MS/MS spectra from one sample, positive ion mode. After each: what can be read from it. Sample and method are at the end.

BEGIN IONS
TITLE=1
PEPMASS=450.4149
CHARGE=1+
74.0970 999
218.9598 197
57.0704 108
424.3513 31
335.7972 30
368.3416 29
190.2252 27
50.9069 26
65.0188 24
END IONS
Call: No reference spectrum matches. No formula scored well. Fragments with one fitting formula: 74.0970 C4H12N+, 57.0704 C4H9+. Retention time: 6.0 min.

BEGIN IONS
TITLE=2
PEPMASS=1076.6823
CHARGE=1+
1076.6819 999 C53H95N7NaO14+ precursor
391.2675 257
707.4314 209
481.2630 206
832.5036 176
963.5980 159 C47H84N6NaO13+
320.2305 155
594.3471 143
760.5184 142
850.5139 115
463.2523 107
689.4828 101
365.2521 73
590.4125 40
END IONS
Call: Tentatively CCC(C)CCCCCCCCC(O)CC(=O)NC(CCC(=O)O)C(=O)NC(CC(C)C)C(=O)NC(CC(C)C)C(=O)NC(C(=O)NC(CC(=O)O)C(=O)NC(CC(C)C)C(=O)NC(CC(C)C)C(=O)O)C(C)C or a related isomer (C53H95N7O14, [M+Na]+). Likely class: Carboxylic acids and derivatives. Retention time: 6.0 min.
Chance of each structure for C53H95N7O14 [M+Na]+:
- CC(C)CCCCCCCCCC(O)CC(=O)NC(CCC(=O)O)C(=O)NC(CC(C)C)C(=O)NC(CC(C)C)C(=O)NC(C(=O)NC(CC(=O)O)C(=O)NC(CC(C)C)C(=O)NC(CC(C)C)C(=O)O)C(C)C (0.14)
- CCC(C)CCCCCCCCC(O)CC(=O)NC(CCC(=O)O)C(=O)NC(CC(C)C)C(=O)NC(CC(C)C)C(=O)NC(C(=O)NC(CC(=O)O)C(=O)NC(CC(C)C)C(=O)NC(CC(C)C)C(=O)O)C(C)C (0.13)
- Gageostatin B, CCC(C)CC(C)CCCCCC(O)CC(=O)NC(CCC(=O)O)C(=O)NC(CC(C)C)C(=O)NC(CC(C)C)C(=O)NC(C(=O)NC(CC(=O)O)C(=O)NC(CC(C)C)C(=O)NC(CC(C)C)C(=O)O)C(C)C (0.03)
- something else (0.70)

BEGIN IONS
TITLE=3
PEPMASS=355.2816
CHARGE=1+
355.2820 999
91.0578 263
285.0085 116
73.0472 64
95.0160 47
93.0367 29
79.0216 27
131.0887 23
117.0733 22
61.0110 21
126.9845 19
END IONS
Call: Composition C19H40NaO4+; not identified further. This ion alone may not settle the call. Retention time: 6.1 min.

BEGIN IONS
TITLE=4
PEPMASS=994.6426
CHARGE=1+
86.0969 999 C5H12N+
199.1805 209 C11H23N2O+
227.1753 197 C12H23N2O2+
201.1233 175 C9H17N2O3+
310.2011 173 C17H28NO4+
84.0449 171 C4H6NO+
72.0814 151 C4H10N+
441.2810 136
102.0553 123 C4H8NO2+
229.1183 115 C10H17N2O4+
328.2135 105
423.2862 90
554.3745 85 C24H52N5O9+
185.1648 79 C10H21N2O+
END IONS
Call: Likely formula C50H87N7O13 ([M+H]+, ion C50H88N7O13+). Retention time: 6.1 min.
Chance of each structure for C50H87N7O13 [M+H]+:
- CCCCCCCCCC1CC(=O)NC(CCC(=O)O)C(=O)NC(CC(C)C)C(=O)NC(CC(C)C)C(=O)NC(C(C)C)C(=O)NC(CC(=O)O)C(=O)NC(CC(C)C)C(=O)NC(CC(C)C)C(=O)O1 (0.23)
- Lipopeptide NO, CC(C)CCCCCCC1CC(=O)NC(CCC(=O)O)C(=O)NC(CC(C)C)C(=O)NC(CC(C)C)C(=O)NC(C(C)C)C(=O)NC(CC(=O)O)C(=O)NC(CC(C)C)C(=O)NC(CC(C)C)C(=O)O1 (0.20)
- something else (0.57)

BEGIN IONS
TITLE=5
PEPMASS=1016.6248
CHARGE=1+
1016.6243 999 C50H87N7NaO13+ precursor
391.2674 179
481.2631 110
320.2307 109
700.4615 100
903.5390 78 C44H76N6NaO12+
772.4445 78
707.4272 75 C39H60N2NaO8+
629.4231 69
790.4539 61
594.3466 59
463.2517 54
112.9545 40
365.2539 37
END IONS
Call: Tentatively Lipopeptide NO, CC(C)CCCCCCC1CC(=O)NC(CCC(=O)O)C(=O)NC(CC(C)C)C(=O)NC(CC(C)C)C(=O)NC(C(C)C)C(=O)NC(CC(=O)O)C(=O)NC(CC(C)C)C(=O)NC(CC(C)C)C(=O)O1 or a related isomer (C50H87N7O13, [M+Na]+). Retention time: 6.1 min.
Chance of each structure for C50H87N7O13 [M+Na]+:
- Lipopeptide NO, CC(C)CCCCCCC1CC(=O)NC(CCC(=O)O)C(=O)NC(CC(C)C)C(=O)NC(CC(C)C)C(=O)NC(C(C)C)C(=O)NC(CC(=O)O)C(=O)NC(CC(C)C)C(=O)NC(CC(C)C)C(=O)O1 (0.16)
- CCCCCCCCCC1CC(=O)NC(CCC(=O)O)C(=O)NC(CC(C)C)C(=O)NC(CC(C)C)C(=O)NC(C(C)C)C(=O)NC(CC(=O)O)C(=O)NC(CC(C)C)C(=O)NC(CC(C)C)C(=O)O1 (0.09)
- CCC(C)C1NC(=O)C(CC(C)C)NC(=O)C(CC(=O)O)NC(=O)C(C(C)C)NC(=O)C(CC(C)C)NC(=O)C(CC(C)C)NC(=O)C(CCC(=O)O)NC(=O)CC(CCCCCCC(C)C)OC1=O (in silico) (0.03)
- something else (0.72)

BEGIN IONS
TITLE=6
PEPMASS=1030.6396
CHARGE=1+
1030.6395 999 C51H89N7NaO13+ precursor
391.2673 258
481.2628 173
320.2304 170
714.4767 122
643.4398 107
594.3467 106
707.4305 94
786.4611 91
463.2523 87
804.4719 86
917.5558 86 C45H78N6NaO12+
365.2520 70
544.3723 45
END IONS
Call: Likely formula C51H89N7O13 ([M+Na]+, ion C51H89N7NaO13+). Retention time: 6.1 min.
Chance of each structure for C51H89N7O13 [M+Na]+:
- CCC(C)C1NC(=O)C(CC(C)C)NC(=O)C(CC(=O)O)NC(=O)C(C(C)C)NC(=O)C(CC(C)C)NC(=O)C(CC(C)C)NC(=O)C(CCC(=O)O)NC(=O)CC(CCCCCCCC(C)C)OC1=O (0.09)
- Surfactin A, CC(C)CCCCCCCC1CC(=O)NC(CCC(=O)O)C(=O)NC(CC(C)C)C(=O)NC(CC(C)C)C(=O)NC(C(C)C)C(=O)NC(CC(=O)O)C(=O)NC(CC(C)C)C(=O)NC(CC(C)C)C(=O)O1 (0.08)
- CCC(C)CCCCCCC1CC(=O)NC(CCC(=O)O)C(=O)NC(CC(C)C)C(=O)NC(CC(C)C)C(=O)NC(C(C)C)C(=O)NC(CC(=O)O)C(=O)NC(CC(C)C)C(=O)NC(C(C)CC)C(=O)O1 (0.07)
- CCC(C)CCCCCCC1CC(=O)NC(CCC(=O)O)C(=O)NC(CC(C)C)C(=O)NC(CC(C)C)C(=O)NC(C(C)C)C(=O)NC(CC(=O)O)C(=O)NC(CC(C)C)C(=O)NC(CC(C)C)C(=O)O1 (0.06)
- Gageostatin C, CCC(C)CC(C)CCCC=CC(=O)NC(CCC(=O)O)C(=O)NC(CC(C)C)C(=O)NC(CC(C)C)C(=O)NC(C(=O)NC(CC(=O)O)C(=O)NC(CC(C)C)C(=O)NC(CC(C)C)C(=O)O)C(C)C (0.06)
- something else (0.64)

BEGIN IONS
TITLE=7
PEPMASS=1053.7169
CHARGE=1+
86.0969 999 C5H12N+
227.1751 222 C12H23N2O2+
201.1236 207 C9H17N2O3+
199.1801 207 C11H23N2O+
102.0551 165 C4H8NO2+
84.0449 157 C4H6NO+
685.4501 154
324.2186 151
455.3084 128
441.2693 125 C20H41O10+
229.1173 93
328.1854 91
568.3937 84
342.2304 80
END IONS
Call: Tentatively CCCCCCCCCCCCC1CC(=O)NC(CCC(=O)O)C(=O)NC(CC(C)C)C(=O)NC(CC(C)C)C(=O)NC(C(C)C)C(=O)NC(CC(=O)O)C(=O)NC(CC(C)C)C(=O)NC(CC(C)C)C(=O)O1 or a related isomer (C53H93N7O13, [M+NH4]+). Retention time: 6.1 min.

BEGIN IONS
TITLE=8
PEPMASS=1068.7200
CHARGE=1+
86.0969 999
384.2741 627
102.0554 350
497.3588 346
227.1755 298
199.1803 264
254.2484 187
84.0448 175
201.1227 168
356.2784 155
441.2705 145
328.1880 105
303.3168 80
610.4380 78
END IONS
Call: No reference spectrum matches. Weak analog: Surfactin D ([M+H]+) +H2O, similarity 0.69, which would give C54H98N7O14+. No formula scored well. Fragments with one fitting formula: 102.0554 C4H8NO2+, 86.0969 C5H12N+, 84.0448 C4H6NO+. Commonly read as 86.0969 (leucine or isoleucine immonium), 84.0448 (glutamate or glutamine fragment), though other structures fit. Retention time: 6.1 min.

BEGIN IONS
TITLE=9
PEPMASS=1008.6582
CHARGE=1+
86.0969 999 C5H12N+
199.1804 221 C11H23N2O+
227.1753 196 C12H23N2O2+
201.1233 176 C9H17N2O3+
84.0449 156 C4H6NO+
102.0553 136 C4H8NO2+
324.2179 131
342.2340 128 C12H32N5O6+
72.0814 126 C4H10N+
328.1866 115 C15H26N3O5+
441.2702 108
455.3114 106 C24H43N2O6+
229.1182 98 C10H17N2O4+
185.1647 83 C10H21N2O+
END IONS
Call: Likely formula C51H89N7O13 ([M+H]+, ion C51H90N7O13+). Likely class: Peptidomimetics. Retention time: 6.2 min.
Chance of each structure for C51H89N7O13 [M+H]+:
- Surfactin A, CC(C)CCCCCCCC1CC(=O)NC(CCC(=O)O)C(=O)NC(CC(C)C)C(=O)NC(CC(C)C)C(=O)NC(C(C)C)C(=O)NC(CC(=O)O)C(=O)NC(CC(C)C)C(=O)NC(CC(C)C)C(=O)O1 (0.30)
- CCC(C)CCCCCCC1CC(=O)NC(CCC(=O)O)C(=O)NC(CC(C)C)C(=O)NC(CC(C)C)C(=O)NC(C(C)C)C(=O)NC(CC(=O)O)C(=O)NC(CC(C)C)C(=O)NC(C(C)CC)C(=O)O1 (0.16)
- CCC(C)CCCCCCC1CC(=O)NC(CCC(=O)O)C(=O)NC(CC(C)C)C(=O)NC(CC(C)C)C(=O)NC(C(C)C)C(=O)NC(CC(=O)O)C(=O)NC(CC(C)C)C(=O)NC(CC(C)C)C(=O)O1 (0.16)
- CCC(C)C1NC(=O)C(CC(C)C)NC(=O)C(CC(=O)O)NC(=O)C(C(C)C)NC(=O)C(CC(C)C)NC(=O)C(CC(C)C)NC(=O)C(CCC(=O)O)NC(=O)CC(CCCCCCCC(C)C)OC1=O (0.13)
- something else (0.25)

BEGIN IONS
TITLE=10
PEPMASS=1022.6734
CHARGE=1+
86.0969 999 C5H12N+
199.1804 238 C11H23N2O+
227.1753 229 C12H23N2O2+
84.0449 185 C4H6NO+
201.1232 176 C9H17N2O3+
338.2325 163 C19H32NO4+
356.2429 152 C19H34NO5+
102.0553 142 C4H8NO2+
72.0814 118 C4H10N+
441.2707 114
328.1865 111 C15H26N3O5+
229.1181 104 C10H17N2O4+
469.3273 103
451.3163 80 C25H43N2O5+
END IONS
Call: Likely formula C52H91N7O13 ([M+H]+, ion C52H92N7O13+). Likely class: Peptidomimetics. Retention time: 6.2 min.
Chance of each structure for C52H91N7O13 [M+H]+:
- Surfactin B, CC(C)CCCCCCCCC1CC(=O)NC(CCC(=O)O)C(=O)NC(CC(C)C)C(=O)NC(CC(C)C)C(=O)NC(C(C)C)C(=O)NC(CC(=O)O)C(=O)NC(CC(C)C)C(=O)NC(CC(C)C)C(=O)O1 (0.30)
- CCC(C)CCCCCCCC1CC(=O)NC(CCC(=O)O)C(=O)NC(CC(C)C)C(=O)NC(CC(C)C)C(=O)NC(C(C)C)C(=O)NC(CC(=O)O)C(=O)NC(CC(C)C)C(=O)NC(CC(C)C)C(=O)O1 (0.17)
- CCC(C)C1NC(=O)C(CC(C)C)NC(=O)C(CC(=O)O)NC(=O)C(C(C)C)NC(=O)C(CC(C)C)NC(=O)C(CC(C)C)NC(=O)C(CCC(=O)O)NC(=O)CC(CCCCCCCCC(C)C)OC1=O (0.16)
- Surfactin, CCCCCCCCCCCC1CC(=O)NC(CCC(=O)O)C(=O)NC(CC(C)C)C(=O)NC(CC(C)C)C(=O)NC(C(C)C)C(=O)NC(CC(=O)O)C(=O)NC(CC(C)C)C(=O)NC(CC(C)C)C(=O)O1 (0.09)
- something else (0.28)

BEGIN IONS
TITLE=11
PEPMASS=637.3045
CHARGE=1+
581.2426 999 C29H43O8P2+
337.0235 868 C11H15O8P2+
525.1805 553 C25H35O8P2+
393.0854 438 C15H23O8P2+
57.0706 414 C4H9+
83.0497 360 C5H7O+
147.1166 344 C11H15+
469.1148 210
239.0465 148 C11H12O4P+
222.8812 129
637.3042 100 C33H51O8P2+ precursor
581.1490 90
163.0158 74 C5H8O4P+
295.1086 71
END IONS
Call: Tentatively CC(C)(C)c1ccc(OP2(=O)OCC3(CO2)COP(=O)(Oc2ccc(C(C)(C)C)cc2C(C)(C)C)OC3)c(C(C)(C)C)c1 (C33H50O8P2, [M+H]+). Retention time: 6.2 min.
Chance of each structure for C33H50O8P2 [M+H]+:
- CC(C)(C)c1ccc(OP2(=O)OCC3(CO2)COP(=O)(Oc2ccc(C(C)(C)C)cc2C(C)(C)C)OC3)c(C(C)(C)C)c1 (0.65)
- something else (0.35)

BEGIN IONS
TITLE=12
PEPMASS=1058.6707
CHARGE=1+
1058.6714 999 C53H93N7NaO13+ precursor
391.2677 173
481.2631 115
320.2306 107
742.5087 93
594.3463 81
707.4308 79
671.4716 75
945.5873 74 C47H82N6NaO12+
814.4941 72
832.5039 65
463.2524 60
365.2520 47
572.4028 29
END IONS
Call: Likely formula C53H93N7O13 ([M+Na]+, ion C53H93N7NaO13+). Retention time: 6.2 min.
Chance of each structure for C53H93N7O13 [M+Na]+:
- Surfactin C, CC(C)CCCCCCCCCC1CC(O)=NC(CCC(=O)O)C(O)=NC(CC(C)C)C(O)=NC(CC(C)C)C(O)=NC(C(C)C)C(O)=NC(CC(=O)O)C(O)=NC(CC(C)C)C(O)=NC(CC(C)C)C(=O)O1 (0.30)
- CC(C)CCCCCCCCCCC1OC(=O)C(CC(C)C)NC(=O)C(CC(C)C)NC(=O)C(CC(=O)O)NC(=O)C(C(C)C)NC(=O)C(CC(C)C)NC(=O)C(CC(C)C)NC(=O)C(CCC(=O)O)NC1=O (0.10)
- CCCCCCCCCCCCC1CC(=O)NC(CCC(=O)O)C(=O)NC(CC(C)C)C(=O)NC(CC(C)C)C(=O)NC(C(C)C)C(=O)NC(CC(=O)O)C(=O)NC(CC(C)C)C(=O)NC(CC(C)C)C(=O)O1 (0.10)
- CCC(C)CCCCCCCCC1CC(O)=NC(CCC(=O)O)C(O)=NC(CC(C)C)C(O)=NC(CC(C)C)C(O)=NC(C(C)C)C(O)=NC(CC(=O)O)C(O)=NC(CC(C)C)C(O)=NC(CC(C)C)C(=O)O1 (0.06)
- CCC(C)CCCCCCCCC1CC(=O)NC(CCC(=O)O)C(=O)NC(CC(C)C)C(=O)NC(CC(C)C)C(=O)NC(C(C)C)C(=O)NC(CC(=O)O)C(=O)NC(CC(C)C)C(=O)NC(C(C)CC)C(=O)O1 (0.06)
- something else (0.38)

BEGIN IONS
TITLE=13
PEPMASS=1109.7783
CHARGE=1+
86.0969 999 C5H12N+
199.1805 251 C11H23N2O+
227.1754 234 C12H23N2O2+
201.1234 193 C9H17N2O3+
685.4493 185
84.0449 181 C4H6NO+
352.2480 177 C20H34NO4+
370.2586 174 C20H36NO5+
441.2703 171
102.0553 153 C4H8NO2+
483.3427 136
328.1865 128 C15H26N3O5+
229.1182 114 C10H17N2O4+
465.3316 108
END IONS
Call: Likely formula C57H101N7O13 ([M+NH4]+, ion C57H105N8O13+). Retention time: 6.2 min.

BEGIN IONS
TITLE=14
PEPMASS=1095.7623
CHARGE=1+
86.0970 999 C5H12N+
199.1803 266 C11H23N2O+
671.4327 258
227.1752 240 C12H23N2O2+
441.2713 238
352.2477 226 C20H34NO4+
201.1235 217 C9H17N2O3+
370.2592 212
84.0450 187 C4H6NO+
328.1860 186
102.0554 178 C4H8NO2+
483.3443 153
229.1180 150 C10H17N2O4+
185.1651 117 C10H21N2O+
END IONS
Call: Ion formula probably C56H103N8O13+. Retention time: 6.3 min.

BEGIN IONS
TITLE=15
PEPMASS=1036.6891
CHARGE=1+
86.0969 999 C5H12N+
199.1805 232 C11H23N2O+
227.1754 201 C12H23N2O2+
84.0449 179 C4H6NO+
201.1233 170 C9H17N2O3+
102.0553 152 C4H8NO2+
370.2585 145 C20H36NO5+
352.2481 129 C20H34NO4+
72.0814 118 C4H10N+
328.1865 103 C15H26N3O5+
441.2707 99
229.1182 86 C10H17N2O4+
483.3428 86 C26H47N2O6+
185.1648 63 C10H21N2O+
END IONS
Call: Likely formula C53H93N7O13 ([M+H]+, ion C53H94N7O13+). Retention time: 6.3 min.
Chance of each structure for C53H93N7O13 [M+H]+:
- Surfactin C, CC(C)CCCCCCCCCC1CC(O)=NC(CCC(=O)O)C(O)=NC(CC(C)C)C(O)=NC(CC(C)C)C(O)=NC(C(C)C)C(O)=NC(CC(=O)O)C(O)=NC(CC(C)C)C(O)=NC(CC(C)C)C(=O)O1 (0.30)
- CCCCCCCCCCCCC1CC(=O)NC(CCC(=O)O)C(=O)NC(CC(C)C)C(=O)NC(CC(C)C)C(=O)NC(C(C)C)C(=O)NC(CC(=O)O)C(=O)NC(CC(C)C)C(=O)NC(CC(C)C)C(=O)O1 (0.15)
- CC(C)CCCCCCCCCCC1OC(=O)C(CC(C)C)NC(=O)C(CC(C)C)NC(=O)C(CC(=O)O)NC(=O)C(C(C)C)NC(=O)C(CC(C)C)NC(=O)C(CC(C)C)NC(=O)C(CCC(=O)O)NC1=O (0.07)
- CCC(C)CCCCCCCCC1CC(O)=NC(CCC(=O)O)C(O)=NC(CC(C)C)C(O)=NC(CC(C)C)C(O)=NC(C(C)C)C(O)=NC(CC(=O)O)C(O)=NC(CC(C)C)C(O)=NC(CC(C)C)C(=O)O1 (0.06)
- CCC(C)CCCCCCCCC1CC(=O)NC(CCC(=O)O)C(=O)NC(CC(C)C)C(=O)NC(CC(C)C)C(=O)NC(C(C)C)C(=O)NC(CC(=O)O)C(=O)NC(CC(C)C)C(=O)NC(C(C)CC)C(=O)O1 (0.05)
- something else (0.37)

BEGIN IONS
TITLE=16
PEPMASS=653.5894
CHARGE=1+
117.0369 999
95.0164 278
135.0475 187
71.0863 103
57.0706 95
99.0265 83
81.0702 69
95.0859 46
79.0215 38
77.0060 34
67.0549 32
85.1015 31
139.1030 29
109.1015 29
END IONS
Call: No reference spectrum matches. Formula candidates: C41H81O3S+, score 0.64. If right, neutral C41H80O3S, [M+H]+. Assuming C41H81O3S+: fragments: 135.0475 C5H11O2S+, 117.0369 C5H9OS+, 99.0265 C5H7S+, 95.0859 C7H11+, 95.0164 C2H7O2S+, 81.0702 C6H9+, 71.0863 C5H11+, 57.0706 C4H9+. Retention time: 6.3 min.

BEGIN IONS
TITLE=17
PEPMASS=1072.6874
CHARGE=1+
1072.6884 999 C54H95N7NaO13+ precursor
391.2675 164
303.3255 139
756.5206 125
959.5951 96
685.4808 85
846.5135 76
481.2632 69
828.5090 49
594.3423 48
678.3410 40
608.3555 39
320.2329 39 C18H30N3O2+
774.9374 36
END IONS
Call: Likely formula C54H95N7O13 ([M+Na]+, ion C54H95N7NaO13+). Likely class: Peptidomimetics. A better scan would help confirm this. Retention time: 6.4 min.
Chance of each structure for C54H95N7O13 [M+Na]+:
- Surfactin D, CC(C)CCCCCCCCCCC1CC(=O)NC(CCC(=O)O)C(=O)NC(CC(C)C)C(=O)NC(CC(C)C)C(=O)NC(C(C)C)C(=O)NC(CC(=O)O)C(=O)NC(CC(C)C)C(=O)NC(CC(C)C)C(=O)O1 (0.10)
- CCC(C)CCCCCCCCC1CC(=O)NC(CCC(=O)OC)C(=O)NC(CC(C)C)C(=O)NC(CC(C)C)C(=O)NC(C(C)C)C(=O)NC(CC(=O)O)C(=O)NC(CC(C)C)C(=O)NC(CC(C)C)C(=O)O1 (0.08)
- CCCC1NC(=O)C(CCC(=O)O)NC(=O)CC(CCCCCCCCCCCC(C)C)OC(=O)C(C(C)C)NC(=O)C(CC(C)C)NC(=O)C(CC(=O)O)NC(=O)C(CC(C)C)NC(=O)C(CC(C)C)NC1=O (0.06)
- CCCCCCCCCCCCCC1CC(=O)NC(CCC(=O)O)C(=O)NC(CC(C)C)C(=O)NC(CC(C)C)C(=O)NC(C(C)C)C(=O)NC(CC(=O)O)C(=O)NC(CC(C)C)C(=O)NC(CC(C)C)C(=O)O1 (in silico) (0.03)
- CCC(C)C1NC(=O)C(CC(C)C)NC(=O)C(CC(=O)O)NC(=O)C(C(C)C)NC(=O)C(CC(C)C)NC(=O)C(CC(C)C)NC(=O)C(CCC(=O)O)NC(=O)CC(CCCCCCCCCCC(C)C)OC1=O (in silico) (0.03)
- something else (0.70)

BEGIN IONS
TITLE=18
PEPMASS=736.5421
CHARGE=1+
74.0970 999 C4H12N+
57.0705 128 C4H9+
495.2657 119 C35H36NaO+
439.2026 64 C31H28NaO+
551.3275 52 C39H44NaO+
383.1402 42 C27H20NaO+
607.3903 25
327.0803 24
303.3068 13
721.2107 10
END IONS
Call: Ion formula probably C51H71NNaO+. A better scan would help confirm this. Retention time: 6.5 min.

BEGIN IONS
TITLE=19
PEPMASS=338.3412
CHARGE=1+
69.0705 999 C5H9+
83.0860 992 C6H11+
97.1015 866 C7H13+
57.0706 799 C4H9+
71.0861 522 C5H11+
81.0704 496 C6H9+
95.0859 482 C7H11+
55.0549 379 C4H7+
338.3413 357 C22H44NO+ precursor
111.1170 341 C8H15+
135.1169 333 C10H15+
109.1015 326 C8H13+
121.1014 313 C9H13+
85.1017 292 C6H13+
END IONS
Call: Likely formula C22H43NO ([M+H]+, ion C22H44NO+). Likely class: Fatty Acyls. Retention time: 6.6 min.

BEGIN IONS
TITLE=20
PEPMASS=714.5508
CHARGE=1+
262.2527 999 C18H32N+
303.3252 116
250.2534 109 C17H32N+
516.4789 85 C34H62NO2+
94.0656 77 C6H8N+
81.0707 74 C6H9+
93.0703 72 C7H9+
280.2626 65
67.0550 64 C5H7+
95.0863 56 C7H11+
119.0856 56 C9H11+
330.3753 55
121.1008 47 C9H13+
133.1004 46 C10H13+
END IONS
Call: Likely the lipid HexCer 34:2;O3 (C40H75NO9, [M+H]+). Retention time: 6.6 min.

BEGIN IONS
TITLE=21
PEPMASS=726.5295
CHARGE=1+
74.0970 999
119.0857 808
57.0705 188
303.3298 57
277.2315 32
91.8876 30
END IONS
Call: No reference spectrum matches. Formula candidates: C44H72NO7+, score 0.66. If right, neutral C44H71NO7, [M+H]+. Assuming C44H72NO7+: fragments: 119.0857 C9H11+, 74.0970 C4H12N+, 57.0705 C4H9+. Retention time: 6.8 min.

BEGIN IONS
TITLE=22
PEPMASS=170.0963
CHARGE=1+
170.0965 999 C12H12N+ precursor
92.0499 146 C6H6N+
93.0577 109 C6H7N+•
73.5626 27
105.3675 26
162.2346 25
86.7713 24
76.7566 24
58.4759 24
58.5918 23
82.2846 23
67.5912 22
69.8750 22
END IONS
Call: Composition C12H12N+; not identified further. Retention time: 7.1 min.

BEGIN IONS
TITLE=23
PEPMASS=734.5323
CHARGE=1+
523.4718 999 C33H63O4+
114.0916 612 C6H12NO+
57.0705 364 C4H9+
95.0859 358 C7H11+
81.0704 333 C6H9+
71.0861 322 C5H11+
69.0704 271 C5H9+
109.1015 238 C8H13+
85.1017 224 C6H13+
83.0862 216 C6H11+
97.1013 156 C7H13+
67.0548 138 C5H7+
123.1168 132 C9H15+
111.1168 114 C8H15+
END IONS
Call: Ion formula probably C39H77NO9P+. Retention time: 7.1 min.

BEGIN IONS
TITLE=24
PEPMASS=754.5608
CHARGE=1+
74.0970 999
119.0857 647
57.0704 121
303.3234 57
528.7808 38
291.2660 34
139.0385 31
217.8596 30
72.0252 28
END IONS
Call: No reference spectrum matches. Formula candidates: C46H76NO7+, score 0.72. If right, neutral C46H75NO7, [M+H]+. Assuming C46H76NO7+: fragments: 119.0857 C9H11+, 74.0970 C4H12N+, 57.0704 C4H9+. Retention time: 7.1 min.

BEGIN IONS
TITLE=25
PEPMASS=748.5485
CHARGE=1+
537.4883 999 C34H65O4+
114.0916 609 C6H12NO+
95.0861 378 C7H11+
57.0705 370 C4H9+
71.0862 250 C5H11+
81.0704 244 C6H9+
83.0859 238 C6H11+
109.1013 191 C8H13+
69.0705 163 C5H9+
85.1015 139 C6H13+
67.0547 131 C5H7+
97.1015 124 C7H13+
137.1320 99 C10H17+
537.4031 83
END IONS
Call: Ion formula probably C40H79NO9P+. Retention time: 7.4 min.

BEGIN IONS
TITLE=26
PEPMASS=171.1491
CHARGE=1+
72.0450 999 C3H6NO+
171.1493 927 C9H19N2O+ precursor
89.0714 926 C3H9N2O+
83.0859 256 C6H11+
100.1124 212 C6H14N+
55.0549 96 C4H7+
63.9028 61
79.8965 61
131.0911 57
70.9189 56
END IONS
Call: Likely formula C9H18N2O ([M+H]+, ion C9H19N2O+). Retention time: 7.4 min.
Chance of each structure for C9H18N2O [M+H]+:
- 3-Cyclohexyl-1,1-dimethylurea, CN(C)C(=O)NC1CCCCC1 (0.27)
- something else (0.73)

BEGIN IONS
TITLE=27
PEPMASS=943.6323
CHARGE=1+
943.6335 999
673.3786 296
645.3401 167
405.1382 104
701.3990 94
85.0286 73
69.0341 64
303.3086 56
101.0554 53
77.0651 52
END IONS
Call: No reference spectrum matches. No formula scored well. Fragments with one fitting formula: 85.0286 C4H5O2+, 69.0341 C4H5O+. Retention time: 7.6 min.

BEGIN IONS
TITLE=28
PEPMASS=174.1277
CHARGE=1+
174.1278 999 C12H16N+ precursor
132.0808 320 C9H10N+
159.1043 100 C11H13N+•
118.0656 99 C8H8N+
145.0882 59 C10H11N+•
131.0597 35
128.9066 34
58.9158 33
END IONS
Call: Tentatively 2,2,4-Trimethyl-1,2-dihydroquinoline, CC1=CC(C)(C)Nc2ccccc21 (C12H15N, [M+H]+). Retention time: 7.9 min.
Chance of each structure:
- 2,2,4-Trimethyl-1,2-dihydroquinoline, CC1=CC(C)(C)Nc2ccccc21 as [M+H]+ (0.64)
- 1-(2-aminophenyl)-2-methylpent-1-en-1-ol, CCCC(C)=C(O)c1ccccc1N as [M+H-H2O]+ (0.03)
- something else (0.33)

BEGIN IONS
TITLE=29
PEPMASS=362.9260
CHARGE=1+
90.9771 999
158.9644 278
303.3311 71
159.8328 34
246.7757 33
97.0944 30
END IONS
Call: Likely inorganic or metal-containing ion. Retention time: 8.1 min.

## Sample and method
Listed for the study as a whole: Botrytis cinerea, Bacillus subtilis
Mass spectrometer: Q Exactive HF
Preparation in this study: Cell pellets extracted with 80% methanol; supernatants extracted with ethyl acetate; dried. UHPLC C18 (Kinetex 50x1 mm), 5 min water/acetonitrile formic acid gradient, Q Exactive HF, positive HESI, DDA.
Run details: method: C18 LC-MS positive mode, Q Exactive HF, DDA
Study: Botrytis-Bacillus - Interaction
Tags: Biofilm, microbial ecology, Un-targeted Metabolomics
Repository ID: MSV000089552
